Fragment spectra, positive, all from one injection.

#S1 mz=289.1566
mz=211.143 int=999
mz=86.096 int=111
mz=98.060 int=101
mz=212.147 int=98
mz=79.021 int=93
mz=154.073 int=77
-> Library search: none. Candidate ion formulas, none certain: C13H25N2O3S+ (score 0.89, explains 100%). The first would be C13H24N2O3S as [M+H]+. Assuming C13H25N2O3S+: main product ions: 211.143 C11H19N2O2+, 98.060 C5H8NO+, 86.096 C5H12N+, 79.021 C2H7OS+. Elutes at 4.1 min.

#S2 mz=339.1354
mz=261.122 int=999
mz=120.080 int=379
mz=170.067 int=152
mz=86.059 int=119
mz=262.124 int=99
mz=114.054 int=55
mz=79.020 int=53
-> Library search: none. Candidate ion formulas, none certain: C16H23N2O4S+ (score 0.78, explains 96%). The first would be C16H22N2O4S as [M+H]+. Assuming C16H23N2O4S+: fragment formulas: 261.122 C14H17N2O3+, 120.080 C8H10N+, 114.054 C5H8NO2+, 86.059 C4H8NO+, 79.020 C2H7OS+. Elutes at 4.0 min.

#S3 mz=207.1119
mz=148.076 int=999 [C9H10NO+ loss of C2H5NO]
mz=130.065 int=611 [C9H8N+ loss of C2H7NO2]
mz=114.055 int=228 [C5H8NO2+ loss of C6H7N]
mz=103.055 int=100 [C8H7+]
mz=106.065 int=81 [C7H8N+]
mz=72.044 int=78 [C3H6NO+]
mz=105.044 int=70 [C6H5N2+]
mz=149.080 int=68
mz=118.064 int=63 [C8H8N+ loss of C3H7NO2]
mz=120.081 int=45 [C8H10N+ loss of C3H5NO2]
-> C11H15N2O2+; most likely C11H14N2O2 as [M+H]+. No structure assigned. Elutes at 4.4 min.
Ranked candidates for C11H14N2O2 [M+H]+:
- N-Acetylkynuramine, CC(=O)NCCC(=O)c1ccccc1N: 45%
- other: 55%

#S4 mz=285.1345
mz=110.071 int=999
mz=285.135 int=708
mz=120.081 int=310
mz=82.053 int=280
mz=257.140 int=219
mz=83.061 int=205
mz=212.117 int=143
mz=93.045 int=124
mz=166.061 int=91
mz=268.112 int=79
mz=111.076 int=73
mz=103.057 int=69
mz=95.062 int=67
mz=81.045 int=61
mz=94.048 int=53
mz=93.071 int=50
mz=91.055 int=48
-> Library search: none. Formula: undetermined. Mass differences fit CO to 257.140. By mass alone: 93.045 C5H5N2+. Elutes at 2.2 min.

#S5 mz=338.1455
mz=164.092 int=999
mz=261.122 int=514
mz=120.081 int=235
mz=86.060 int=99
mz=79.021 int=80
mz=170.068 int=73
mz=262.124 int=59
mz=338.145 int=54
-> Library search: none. Candidate ion formulas, none certain: C14H20N5O5+ (score 0.12, explains 83%). By mass alone: 164.092 C7H10N5+, 120.081 C8H10N+, 86.060 C4H8NO+. Possible markers: 120.081 (phenylalanine immonium). Elutes at 4.0 min.

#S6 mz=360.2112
mz=121.064 int=999 [C8H9O+]
mz=180.101 int=575 [C10H14NO2+]
mz=138.091 int=109 [C8H12NO+]
mz=122.068 int=73
mz=158.081 int=53
mz=156.101 int=51 [C8H14NO2+]
-> Best ion formula, uncertain: C16H30N3O6+. The call may need more than this one scan. Elutes at 3.3 min.

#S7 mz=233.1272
mz=198.090 int=999 [C13H12NO+ loss of H2O + NH3]
mz=216.101 int=770 [C13H14NO2+ loss of NH3]
mz=180.079 int=161 [C13H10N+ loss of 2 H2O + NH3]
mz=233.126 int=112 [C13H17N2O2+ (precursor)]
mz=183.067 int=97
mz=170.096 int=90 [C12H12N+ loss of CH5NO2]
mz=130.065 int=88 [C9H8N+]
mz=154.064 int=86 [C11H8N+ loss of C2H9NO2]
mz=217.104 int=86
mz=199.095 int=62
mz=196.075 int=47
mz=104.050 int=46
mz=120.045 int=44 [C7H6NO+]
mz=155.066 int=44
-> C13H17N2O2+; most likely C13H16N2O2 as [M+H]+. No structure assigned. Elutes at 3.9 min.

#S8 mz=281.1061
mz=123.079 int=999 [C6H9N3+•]
mz=281.106 int=566 [C12H17N4O2S+ (precursor)]
mz=82.053 int=139
mz=122.072 int=135 [C6H8N3+]
mz=165.078 int=71
mz=81.045 int=55 [C4H5N2+]
mz=221.900 int=47
-> Tentatively Cc1ncc(Cn2c(C)c(CCO)sc2=O)c(N)n1 (C12H16N4O2S, [M+H]+). Elutes at 1.3 min.
Ranked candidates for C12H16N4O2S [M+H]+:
- Cc1ncc(Cn2c(C)c(CCO)sc2=O)c(N)n1: 66%
- other: 34%

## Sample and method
Sample origin: Streptomyces sp. BRA-346
Acquired on: ESI-qQTOF Impact II
Treatment: ampicillin
Extract: ethyl acetate crude extract
Dose: 100 ug/ml
Medium: A1 medium
Project: Streptomyces sp. BRA-346 ChemicalElicitation
Tags: Marine Bacteria, Chemical Elicitation, Epoxyketone peptides, Proteasome inhibitors, Metabolomics, NP3_MS_Workflow
